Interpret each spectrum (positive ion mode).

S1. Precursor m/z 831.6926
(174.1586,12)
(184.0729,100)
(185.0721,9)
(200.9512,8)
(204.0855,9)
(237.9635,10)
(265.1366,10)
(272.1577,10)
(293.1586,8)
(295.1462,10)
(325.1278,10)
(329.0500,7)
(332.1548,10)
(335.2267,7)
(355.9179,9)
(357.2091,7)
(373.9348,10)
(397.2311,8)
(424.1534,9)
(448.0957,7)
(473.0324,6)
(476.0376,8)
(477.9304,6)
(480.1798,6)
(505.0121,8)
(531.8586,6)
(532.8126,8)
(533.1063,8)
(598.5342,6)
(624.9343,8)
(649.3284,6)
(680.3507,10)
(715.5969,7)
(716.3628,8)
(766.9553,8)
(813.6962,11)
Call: Tentatively the lipid SM 42:0;O4 (C47H97N2O8P, [M+H-H2O]+). A better scan would help confirm this. tR 6.4 min.

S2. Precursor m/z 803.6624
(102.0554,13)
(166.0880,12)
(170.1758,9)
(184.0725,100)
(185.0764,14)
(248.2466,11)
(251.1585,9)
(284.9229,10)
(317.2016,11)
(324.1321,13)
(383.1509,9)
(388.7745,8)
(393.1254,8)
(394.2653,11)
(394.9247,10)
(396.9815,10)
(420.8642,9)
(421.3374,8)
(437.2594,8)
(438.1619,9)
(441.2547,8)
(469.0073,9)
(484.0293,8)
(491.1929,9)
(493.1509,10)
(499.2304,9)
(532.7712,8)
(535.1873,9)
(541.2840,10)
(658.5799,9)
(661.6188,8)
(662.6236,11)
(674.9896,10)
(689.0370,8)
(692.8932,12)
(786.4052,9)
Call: Ion formula probably C45H92N2O7P+. tR 6.9 min.

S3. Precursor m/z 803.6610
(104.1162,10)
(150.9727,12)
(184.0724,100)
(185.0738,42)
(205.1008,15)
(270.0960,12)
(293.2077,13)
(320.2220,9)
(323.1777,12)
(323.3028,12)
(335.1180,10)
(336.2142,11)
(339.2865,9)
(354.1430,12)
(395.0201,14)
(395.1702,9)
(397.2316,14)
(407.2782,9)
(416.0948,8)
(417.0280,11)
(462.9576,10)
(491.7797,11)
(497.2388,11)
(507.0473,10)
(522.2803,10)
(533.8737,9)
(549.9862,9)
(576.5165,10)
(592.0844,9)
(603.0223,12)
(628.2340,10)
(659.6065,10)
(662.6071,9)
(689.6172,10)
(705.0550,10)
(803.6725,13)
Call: Ion formula probably C45H92N2O7P+. A better scan would help confirm this. tR 7.0 min.

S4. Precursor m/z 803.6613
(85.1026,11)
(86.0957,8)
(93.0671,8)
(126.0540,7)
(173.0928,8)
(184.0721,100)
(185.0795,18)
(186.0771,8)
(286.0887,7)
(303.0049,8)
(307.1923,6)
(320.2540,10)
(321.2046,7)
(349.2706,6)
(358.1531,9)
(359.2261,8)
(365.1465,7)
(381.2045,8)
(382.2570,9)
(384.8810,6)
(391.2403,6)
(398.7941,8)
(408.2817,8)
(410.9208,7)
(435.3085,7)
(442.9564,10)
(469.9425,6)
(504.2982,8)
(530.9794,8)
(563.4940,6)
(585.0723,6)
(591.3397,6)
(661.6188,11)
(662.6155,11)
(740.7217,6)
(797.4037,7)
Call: Fragment formulas: 185.0795 C9H13O4+, 173.0928 C7H13N2O3+, 86.0957 C5H12N+. Ion formula probably C45H92N2O7P+. tR 7.3 min.

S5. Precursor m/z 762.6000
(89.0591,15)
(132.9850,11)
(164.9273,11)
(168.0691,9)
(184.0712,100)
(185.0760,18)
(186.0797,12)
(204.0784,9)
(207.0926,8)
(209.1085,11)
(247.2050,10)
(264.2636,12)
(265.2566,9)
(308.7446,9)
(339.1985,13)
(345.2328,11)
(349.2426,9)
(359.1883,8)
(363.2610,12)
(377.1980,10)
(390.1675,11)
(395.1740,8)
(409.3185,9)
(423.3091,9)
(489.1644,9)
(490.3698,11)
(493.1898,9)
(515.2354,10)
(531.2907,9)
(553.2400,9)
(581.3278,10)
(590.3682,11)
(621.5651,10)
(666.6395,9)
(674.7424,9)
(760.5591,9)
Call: Main product ions: 666.6395 C42H84NO4+, 247.2050 C17H27O+, 204.0784 C8H15NO3P+. Ion formula probably C42H85NO8P+. tR 7.3 min.

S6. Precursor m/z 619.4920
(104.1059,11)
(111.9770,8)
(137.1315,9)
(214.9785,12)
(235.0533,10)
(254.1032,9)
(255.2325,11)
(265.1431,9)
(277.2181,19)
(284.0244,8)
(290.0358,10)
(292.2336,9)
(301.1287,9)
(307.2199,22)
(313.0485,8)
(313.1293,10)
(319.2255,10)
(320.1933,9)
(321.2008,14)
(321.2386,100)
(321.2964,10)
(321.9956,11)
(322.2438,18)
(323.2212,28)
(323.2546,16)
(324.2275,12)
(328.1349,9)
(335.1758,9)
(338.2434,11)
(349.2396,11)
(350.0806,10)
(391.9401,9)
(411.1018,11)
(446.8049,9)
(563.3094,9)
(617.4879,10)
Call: Ion formula probably C38H67O6+. A better scan would help confirm this. Much of the strong signal is not assigned to this ion. tR 7.7 min.

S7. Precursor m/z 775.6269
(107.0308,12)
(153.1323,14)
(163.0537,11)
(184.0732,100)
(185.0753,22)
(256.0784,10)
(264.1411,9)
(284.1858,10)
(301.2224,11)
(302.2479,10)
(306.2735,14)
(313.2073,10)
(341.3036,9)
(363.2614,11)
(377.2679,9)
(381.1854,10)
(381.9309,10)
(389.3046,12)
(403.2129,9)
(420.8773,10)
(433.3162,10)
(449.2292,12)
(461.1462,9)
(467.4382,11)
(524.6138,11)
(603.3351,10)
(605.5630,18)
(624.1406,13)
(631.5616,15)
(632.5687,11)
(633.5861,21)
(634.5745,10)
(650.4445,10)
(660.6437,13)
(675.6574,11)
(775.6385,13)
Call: Ion formula probably C43H88N2O7P+. A better scan would help confirm this. tR 8.1 min.

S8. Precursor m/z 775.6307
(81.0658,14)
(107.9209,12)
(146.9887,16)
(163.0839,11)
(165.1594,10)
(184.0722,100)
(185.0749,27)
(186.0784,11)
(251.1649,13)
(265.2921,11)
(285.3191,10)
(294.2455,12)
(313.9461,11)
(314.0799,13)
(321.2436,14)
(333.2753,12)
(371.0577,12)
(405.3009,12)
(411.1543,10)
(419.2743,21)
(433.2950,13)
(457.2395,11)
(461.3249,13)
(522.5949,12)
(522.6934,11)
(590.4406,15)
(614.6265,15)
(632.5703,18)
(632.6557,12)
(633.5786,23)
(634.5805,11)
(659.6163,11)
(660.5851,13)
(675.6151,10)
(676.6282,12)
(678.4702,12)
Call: Fragments: 632.5703 C37H79NO4P+, 614.6265 C42H80NO+, 522.5949 C36H76N+, 251.1649 C15H23O3+. Tentatively the lipid SM 38:1;O3 (C43H87N2O7P, [M+H]+). tR 8.1 min.

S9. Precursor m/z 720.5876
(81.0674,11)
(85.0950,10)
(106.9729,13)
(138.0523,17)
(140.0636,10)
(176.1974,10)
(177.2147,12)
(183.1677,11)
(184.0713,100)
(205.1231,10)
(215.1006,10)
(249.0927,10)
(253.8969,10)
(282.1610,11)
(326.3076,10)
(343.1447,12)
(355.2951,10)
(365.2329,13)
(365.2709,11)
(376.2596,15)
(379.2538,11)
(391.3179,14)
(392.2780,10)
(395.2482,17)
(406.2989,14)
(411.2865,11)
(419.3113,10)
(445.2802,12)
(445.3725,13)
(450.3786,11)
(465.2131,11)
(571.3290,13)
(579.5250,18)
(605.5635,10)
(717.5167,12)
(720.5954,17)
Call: Peaks explained: 411.2865 C20H44O6P+, 391.3179 C25H43O3+, 376.2596 C19H39NO4P+. Ion formula probably C40H83NO7P+. tR 8.8 min.

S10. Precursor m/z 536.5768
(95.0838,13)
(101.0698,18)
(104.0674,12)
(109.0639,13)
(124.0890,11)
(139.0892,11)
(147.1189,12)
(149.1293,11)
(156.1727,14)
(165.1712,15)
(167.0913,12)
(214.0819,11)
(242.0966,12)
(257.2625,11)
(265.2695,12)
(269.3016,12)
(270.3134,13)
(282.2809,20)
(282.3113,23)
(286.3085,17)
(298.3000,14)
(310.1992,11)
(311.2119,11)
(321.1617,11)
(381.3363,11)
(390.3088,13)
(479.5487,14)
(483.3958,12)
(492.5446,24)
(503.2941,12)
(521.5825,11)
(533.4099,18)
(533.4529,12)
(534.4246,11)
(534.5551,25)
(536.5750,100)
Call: Fragment formulas: 286.3085 C18H40NO+, 270.3134 C18H40N+. Ion formula probably C36H74NO+. Much of the strong signal is not assigned to this ion. tR 10.0 min.

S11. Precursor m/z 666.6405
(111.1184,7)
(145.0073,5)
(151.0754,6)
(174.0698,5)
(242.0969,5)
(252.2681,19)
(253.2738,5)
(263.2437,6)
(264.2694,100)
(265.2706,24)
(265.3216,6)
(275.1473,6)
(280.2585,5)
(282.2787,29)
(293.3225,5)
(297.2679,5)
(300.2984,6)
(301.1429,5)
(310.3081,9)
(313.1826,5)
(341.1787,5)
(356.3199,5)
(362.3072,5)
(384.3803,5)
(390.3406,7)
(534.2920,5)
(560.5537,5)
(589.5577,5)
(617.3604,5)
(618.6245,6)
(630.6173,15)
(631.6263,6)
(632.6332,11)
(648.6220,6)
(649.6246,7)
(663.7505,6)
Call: Peaks explained: 630.6173 C42H80NO2+, 282.2787 C18H36NO+, 264.2694 C18H34N+, 252.2681 C17H34N+. C42H84NO4+; most likely C42H83NO4 as [M+H]+. No structure assigned. Class: Sphingolipids. tR 10.2 min.

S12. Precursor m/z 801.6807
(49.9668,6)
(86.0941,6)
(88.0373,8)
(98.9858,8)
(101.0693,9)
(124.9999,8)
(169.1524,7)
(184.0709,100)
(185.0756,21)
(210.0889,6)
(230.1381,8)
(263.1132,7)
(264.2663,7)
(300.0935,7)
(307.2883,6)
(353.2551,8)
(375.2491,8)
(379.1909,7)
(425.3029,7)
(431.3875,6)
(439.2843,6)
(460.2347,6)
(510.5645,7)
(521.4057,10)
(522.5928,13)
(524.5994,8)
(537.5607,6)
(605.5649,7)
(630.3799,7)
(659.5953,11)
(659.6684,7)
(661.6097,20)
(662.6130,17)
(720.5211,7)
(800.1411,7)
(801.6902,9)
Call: Ion formula probably C46H94N2O6P+. Much of the strong signal is not assigned to this ion. tR 11.3 min.

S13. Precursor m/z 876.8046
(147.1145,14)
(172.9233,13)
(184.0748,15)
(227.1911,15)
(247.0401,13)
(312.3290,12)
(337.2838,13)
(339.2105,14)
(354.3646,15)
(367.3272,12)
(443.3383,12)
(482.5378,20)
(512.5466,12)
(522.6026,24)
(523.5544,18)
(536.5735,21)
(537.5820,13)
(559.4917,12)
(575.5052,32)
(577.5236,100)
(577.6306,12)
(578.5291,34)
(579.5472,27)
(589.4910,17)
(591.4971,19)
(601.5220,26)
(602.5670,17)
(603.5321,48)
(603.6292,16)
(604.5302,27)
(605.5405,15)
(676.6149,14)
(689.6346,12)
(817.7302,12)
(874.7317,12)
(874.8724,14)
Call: Fragments: 603.5321 C39H71O4+, 575.5052 C37H67O4+. Ion formula C55H106NO6+; adduct and structure open. tR 12.1 min.

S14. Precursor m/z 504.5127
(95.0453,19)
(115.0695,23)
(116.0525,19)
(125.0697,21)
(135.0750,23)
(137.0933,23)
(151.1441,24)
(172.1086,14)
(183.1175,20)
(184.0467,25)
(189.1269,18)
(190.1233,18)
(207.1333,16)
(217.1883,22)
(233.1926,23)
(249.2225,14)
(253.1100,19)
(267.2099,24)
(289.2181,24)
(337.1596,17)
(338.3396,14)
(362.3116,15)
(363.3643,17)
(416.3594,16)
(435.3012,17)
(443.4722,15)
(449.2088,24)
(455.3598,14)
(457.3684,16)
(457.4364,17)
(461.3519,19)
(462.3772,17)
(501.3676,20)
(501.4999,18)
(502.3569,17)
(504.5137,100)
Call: Ion formula probably C32H67NNaO+. This ion alone may not settle the call. Much of the strong signal is not assigned to this ion. tR 12.2 min.

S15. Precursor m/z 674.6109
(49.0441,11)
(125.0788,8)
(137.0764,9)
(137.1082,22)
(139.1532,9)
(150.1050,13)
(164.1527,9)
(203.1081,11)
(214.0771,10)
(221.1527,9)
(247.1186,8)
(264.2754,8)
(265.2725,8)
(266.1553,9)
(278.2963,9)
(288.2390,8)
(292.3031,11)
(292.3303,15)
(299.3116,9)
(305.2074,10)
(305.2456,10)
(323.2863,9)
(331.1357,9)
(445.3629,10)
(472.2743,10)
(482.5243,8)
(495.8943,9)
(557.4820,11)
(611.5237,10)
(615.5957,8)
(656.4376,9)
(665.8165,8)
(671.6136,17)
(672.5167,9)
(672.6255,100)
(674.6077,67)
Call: Ion formula probably C41H81NNaO4+. This ion alone may not settle the call. Much of the strong signal is not assigned to this ion. tR 12.3 min.

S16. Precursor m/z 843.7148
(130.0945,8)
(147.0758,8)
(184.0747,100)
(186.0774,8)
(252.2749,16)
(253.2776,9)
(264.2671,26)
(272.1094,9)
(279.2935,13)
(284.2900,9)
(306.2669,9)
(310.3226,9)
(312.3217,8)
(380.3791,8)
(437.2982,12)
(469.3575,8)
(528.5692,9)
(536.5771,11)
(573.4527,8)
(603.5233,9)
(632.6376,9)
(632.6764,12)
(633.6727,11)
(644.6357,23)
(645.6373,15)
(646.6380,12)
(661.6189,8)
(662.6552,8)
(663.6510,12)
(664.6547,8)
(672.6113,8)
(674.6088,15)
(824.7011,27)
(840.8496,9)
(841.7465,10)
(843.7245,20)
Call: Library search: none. No formula scored well. Precursor loses C6H12O6 to 663.6510. Low-mass fragments fit 147.0758 C5H11N2O3+. tR 12.5 min.

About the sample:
Species named by the depositors: Pseudomonas aeruginosa group
Acquired on: maXis
Setting: pH 7.5
Material: sputum culture in artificial CF medium
Data set: WinCF pH Experiments
